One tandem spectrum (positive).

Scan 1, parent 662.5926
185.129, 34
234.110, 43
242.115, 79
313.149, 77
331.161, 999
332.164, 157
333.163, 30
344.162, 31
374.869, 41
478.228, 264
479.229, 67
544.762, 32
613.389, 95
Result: Tentative formulas, best first: C38H80NO7+, score 0.16. Retention 269 s.

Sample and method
Sample origin: Sorangium cellulosum
Instrument: maXis 4G
Preparation in this study: Culture extracts (pools of three biological replicates) and medium blank extracts; LC-MS on maXis 4G qTOF, auto-MS2 versus SPL-MS2 acquisition.
Method: SPL-MS2
Extract: culture extract
Medium: A medium
Strain: So ce38
Study: Sorangium cellulosum So ce38 and So ceGT47, various media, auto-MS2 and SPL-MS2
Keywords: myxobacteria, Sorangium cellulosum, SPL-MS2
MassIVE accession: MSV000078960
